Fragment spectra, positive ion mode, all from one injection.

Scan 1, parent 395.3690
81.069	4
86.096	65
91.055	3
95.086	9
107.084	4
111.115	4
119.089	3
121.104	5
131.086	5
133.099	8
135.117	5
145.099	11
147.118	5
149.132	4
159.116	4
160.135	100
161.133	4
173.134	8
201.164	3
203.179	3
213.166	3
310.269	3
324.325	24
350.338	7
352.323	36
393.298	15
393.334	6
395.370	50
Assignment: Low-mass fragments fit 173.134 C13H17+, 160.135 C8H18NO2+, 95.086 C7H11+, 86.096 C5H12N+. Possible markers: 86.096 (leucine or isoleucine immonium). Eluted at 11.5 min.

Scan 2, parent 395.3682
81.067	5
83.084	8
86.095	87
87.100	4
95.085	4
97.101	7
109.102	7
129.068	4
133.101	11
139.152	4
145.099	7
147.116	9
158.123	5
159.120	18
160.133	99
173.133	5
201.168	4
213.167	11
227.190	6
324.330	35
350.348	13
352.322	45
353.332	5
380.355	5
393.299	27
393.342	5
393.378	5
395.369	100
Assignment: Precursor loses CH3NO to 350.348. Low-mass fragments fit 173.133 C13H17+, 133.101 C10H13+, 109.102 C8H13+, 97.101 C7H13+. Eluted at 11.5 min.

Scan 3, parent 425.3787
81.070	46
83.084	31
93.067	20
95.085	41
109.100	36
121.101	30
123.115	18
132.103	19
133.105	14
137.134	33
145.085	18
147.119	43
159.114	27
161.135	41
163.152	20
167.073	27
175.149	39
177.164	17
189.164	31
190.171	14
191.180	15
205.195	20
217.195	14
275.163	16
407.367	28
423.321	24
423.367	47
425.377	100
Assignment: Composition C30H49O+; not identified further. Eluted at 11.5 min.

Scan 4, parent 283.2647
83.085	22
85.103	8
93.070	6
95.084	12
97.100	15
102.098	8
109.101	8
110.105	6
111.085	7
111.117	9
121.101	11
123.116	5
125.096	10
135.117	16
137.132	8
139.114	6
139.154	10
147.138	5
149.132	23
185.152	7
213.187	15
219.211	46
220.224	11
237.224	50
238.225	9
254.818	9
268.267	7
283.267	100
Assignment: Low-mass fragments fit 147.138 C8H19O2+, 111.117 C8H15+, 109.101 C8H13+, 83.085 C6H11+. Eluted at 11.5 min.

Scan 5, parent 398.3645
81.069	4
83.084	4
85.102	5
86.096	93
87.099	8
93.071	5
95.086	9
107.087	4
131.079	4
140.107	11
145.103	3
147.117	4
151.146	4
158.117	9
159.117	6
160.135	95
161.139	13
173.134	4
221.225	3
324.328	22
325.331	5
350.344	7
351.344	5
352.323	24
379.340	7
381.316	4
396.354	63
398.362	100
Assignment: Ion C24H48NO3+, likely [M+H]+ of C24H47NO3; structure open. Eluted at 11.5 min.

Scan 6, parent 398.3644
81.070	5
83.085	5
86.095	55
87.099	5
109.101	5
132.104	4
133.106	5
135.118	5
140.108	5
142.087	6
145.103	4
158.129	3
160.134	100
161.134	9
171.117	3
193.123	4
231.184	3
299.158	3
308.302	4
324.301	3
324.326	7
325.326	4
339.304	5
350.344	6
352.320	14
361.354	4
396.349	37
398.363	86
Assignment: Ion C24H48NO3+, likely [M+H]+ of C24H47NO3; structure open. Class: Carboxylic acids and derivatives. Eluted at 11.5 min.
Fragment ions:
- m/z 81.070 C6H9+
- m/z 83.085 C6H11+
- m/z 109.101 C8H13+
- m/z 140.108 C8H14NO+
- m/z 142.087 C7H12NO2+
- m/z 160.134 C8H18NO2+
- m/z 161.134 C12H17+
- m/z 193.123 C12H17O2+
- m/z 324.326 C21H42NO+ (loss of C3H6O2)
- m/z 350.344 C23H44NO+ (loss of CH4O2)
- m/z 352.320 C22H42NO2+ (loss of C2H6O)
- m/z 398.363 precursor
Structure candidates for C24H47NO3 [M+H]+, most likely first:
- CCCCCCCCCCCCCCCC(=O)NC(CC(C)C)C(=O)OCC (in silico) 9%
- 4-methyl-2-(octadecanoylamino)pentanoic acid, CCCCCCCCCCCCCCCCCC(=O)NC(CC(C)C)C(=O)O 4%
- not listed 87%

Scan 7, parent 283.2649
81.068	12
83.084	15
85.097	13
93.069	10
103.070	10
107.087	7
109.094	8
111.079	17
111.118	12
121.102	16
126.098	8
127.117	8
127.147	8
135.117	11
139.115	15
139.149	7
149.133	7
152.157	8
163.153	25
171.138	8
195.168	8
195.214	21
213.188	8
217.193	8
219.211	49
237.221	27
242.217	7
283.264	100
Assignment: Tentatively the lipid FA 16:1 ethyl ester (C18H34O2, [M+H]+). Eluted at 11.5 min.

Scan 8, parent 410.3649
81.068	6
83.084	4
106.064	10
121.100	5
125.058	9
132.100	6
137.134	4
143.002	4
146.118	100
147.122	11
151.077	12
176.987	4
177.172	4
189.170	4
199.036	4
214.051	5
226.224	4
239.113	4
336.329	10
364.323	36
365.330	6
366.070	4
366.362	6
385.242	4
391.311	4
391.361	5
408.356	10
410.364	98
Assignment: Ion C25H48NO3+, likely [M+H]+ of C25H47NO3; structure open. Eluted at 11.4 min.
Fragment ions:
- m/z 121.100 C9H13+
- m/z 137.134 C10H17+
- m/z 146.118 C7H16NO2+
- m/z 336.329 C22H42NO+ (loss of C3H6O2)
- m/z 364.323 C23H42NO2+ (loss of C2H6O)
- m/z 410.364 precursor

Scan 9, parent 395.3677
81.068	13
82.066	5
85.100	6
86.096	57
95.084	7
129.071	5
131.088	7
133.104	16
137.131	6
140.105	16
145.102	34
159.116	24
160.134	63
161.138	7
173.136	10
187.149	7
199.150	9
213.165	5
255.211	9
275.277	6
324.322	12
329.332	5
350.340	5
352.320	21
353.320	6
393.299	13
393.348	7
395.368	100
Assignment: Low-mass fragments fit 160.134 C8H18NO2+, 145.102 C11H13+, 129.071 C10H9+, 86.096 C5H12N+, 82.066 C5H8N+. Possible markers: 86.096 (leucine or isoleucine immonium). Eluted at 11.5 min.

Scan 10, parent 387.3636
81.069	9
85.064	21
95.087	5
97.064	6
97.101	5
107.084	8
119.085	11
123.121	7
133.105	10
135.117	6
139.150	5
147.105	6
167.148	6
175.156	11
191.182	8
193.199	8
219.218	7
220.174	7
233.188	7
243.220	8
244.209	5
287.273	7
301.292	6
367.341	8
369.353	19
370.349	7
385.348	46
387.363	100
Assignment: Composition C27H47O+; not identified further. Eluted at 11.5 min.

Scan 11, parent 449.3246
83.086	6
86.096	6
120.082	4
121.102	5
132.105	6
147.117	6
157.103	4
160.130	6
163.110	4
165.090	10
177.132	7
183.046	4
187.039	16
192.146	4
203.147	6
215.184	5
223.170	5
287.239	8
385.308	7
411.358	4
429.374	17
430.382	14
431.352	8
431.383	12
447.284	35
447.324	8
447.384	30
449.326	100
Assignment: Precursor loses CH2O2 + H2O to 385.308. Low-mass fragments fit 157.103 C12H13+, 121.102 C9H13+, 120.082 C8H10N+, 86.096 C5H12N+, 83.086 C6H11+. Possible markers: 86.096 (leucine or isoleucine immonium). Eluted at 11.5 min.

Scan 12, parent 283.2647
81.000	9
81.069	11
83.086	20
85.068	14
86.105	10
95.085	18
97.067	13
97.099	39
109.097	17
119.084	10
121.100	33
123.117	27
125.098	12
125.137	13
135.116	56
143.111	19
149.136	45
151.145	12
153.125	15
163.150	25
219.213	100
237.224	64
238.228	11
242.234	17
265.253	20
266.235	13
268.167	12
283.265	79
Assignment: Composition C18H35O2+; not identified further. A better scan would help confirm this. Much of the strong signal is not assigned to this ion. Eluted at 11.5 min.

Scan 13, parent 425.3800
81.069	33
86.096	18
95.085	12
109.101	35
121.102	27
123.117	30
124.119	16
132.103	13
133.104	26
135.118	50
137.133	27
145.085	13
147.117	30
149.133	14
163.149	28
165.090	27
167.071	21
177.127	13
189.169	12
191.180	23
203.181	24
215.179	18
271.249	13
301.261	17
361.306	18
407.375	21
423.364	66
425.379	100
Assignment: Low-mass fragments fit 163.149 C12H19+, 149.133 C11H17+, 147.117 C11H15+, 137.133 C10H17+, 135.118 C10H15+, 132.103 C6H14NO2+, 123.117 C9H15+, 121.102 C9H13+, 86.096 C5H12N+. Possible markers: 86.096 (leucine or isoleucine immonium). Eluted at 11.5 min.

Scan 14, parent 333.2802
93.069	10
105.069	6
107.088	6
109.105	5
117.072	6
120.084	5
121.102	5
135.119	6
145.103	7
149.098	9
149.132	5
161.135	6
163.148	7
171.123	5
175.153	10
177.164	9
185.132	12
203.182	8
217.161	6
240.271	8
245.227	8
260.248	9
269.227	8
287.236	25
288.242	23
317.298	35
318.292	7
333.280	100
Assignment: Best ion formula, uncertain: C22H37O2+. Eluted at 11.5 min.

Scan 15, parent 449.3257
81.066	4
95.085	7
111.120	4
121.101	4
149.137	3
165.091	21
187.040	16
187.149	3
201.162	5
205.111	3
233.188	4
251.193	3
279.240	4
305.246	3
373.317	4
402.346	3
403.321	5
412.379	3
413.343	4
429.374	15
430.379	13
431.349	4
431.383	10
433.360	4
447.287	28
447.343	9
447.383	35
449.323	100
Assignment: Precursor loses CH2O2 to 403.321. Low-mass fragments fit 121.101 C9H13+. Eluted at 11.4 min.

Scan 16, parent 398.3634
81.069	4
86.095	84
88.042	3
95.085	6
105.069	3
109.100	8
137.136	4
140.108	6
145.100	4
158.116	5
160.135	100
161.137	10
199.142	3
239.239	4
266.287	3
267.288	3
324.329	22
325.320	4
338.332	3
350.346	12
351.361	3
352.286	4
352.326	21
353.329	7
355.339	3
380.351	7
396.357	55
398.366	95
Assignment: Low-mass fragments fit 140.108 C8H14NO+, 95.085 C7H11+, 86.095 C5H12N+. Possible markers: 86.095 (leucine or isoleucine immonium). Eluted at 11.5 min.

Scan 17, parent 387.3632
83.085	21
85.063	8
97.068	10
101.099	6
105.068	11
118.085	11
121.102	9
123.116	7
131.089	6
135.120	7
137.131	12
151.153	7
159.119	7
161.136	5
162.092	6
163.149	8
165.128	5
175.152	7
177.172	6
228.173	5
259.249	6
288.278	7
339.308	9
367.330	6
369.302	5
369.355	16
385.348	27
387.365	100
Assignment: Composition C27H47O+; not identified further. Eluted at 11.4 min.

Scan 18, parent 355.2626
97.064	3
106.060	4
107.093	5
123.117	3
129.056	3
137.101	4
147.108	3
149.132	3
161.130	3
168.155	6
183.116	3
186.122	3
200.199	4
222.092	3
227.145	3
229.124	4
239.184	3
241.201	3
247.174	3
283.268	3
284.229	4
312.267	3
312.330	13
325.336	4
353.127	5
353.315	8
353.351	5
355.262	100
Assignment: Best ion formula, uncertain: C24H35O2+. A better scan would help confirm this. Eluted at 11.6 min.

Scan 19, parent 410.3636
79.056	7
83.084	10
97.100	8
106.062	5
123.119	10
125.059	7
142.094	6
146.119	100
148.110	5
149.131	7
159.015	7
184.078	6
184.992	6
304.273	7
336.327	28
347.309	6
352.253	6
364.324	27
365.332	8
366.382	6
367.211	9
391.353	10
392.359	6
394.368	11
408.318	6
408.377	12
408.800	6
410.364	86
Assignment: Best ion formula, uncertain: C25H48NO3+. Eluted at 11.4 min.
Fragment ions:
- m/z 79.056 C6H7+
- m/z 97.100 C7H13+
- m/z 125.059 C7H9O2+
- m/z 146.119 C7H16NO2+
- m/z 336.327 C22H42NO+ (loss of C3H6O2)
- m/z 364.324 C23H42NO2+ (loss of C2H6O)
- m/z 410.364 precursor

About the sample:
Species: Mus musculus
Acquired on: maXis
Antibiotics: none
Method: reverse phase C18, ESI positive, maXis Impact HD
Material: feces
Genotype: Cd8a knockout
Health: NASH, obesity, CD8KO
Treatment: high-fat diet
Time: 6 months
Strain: C57Bl/6
Extract: ethanol-water (9:1)
Dataset: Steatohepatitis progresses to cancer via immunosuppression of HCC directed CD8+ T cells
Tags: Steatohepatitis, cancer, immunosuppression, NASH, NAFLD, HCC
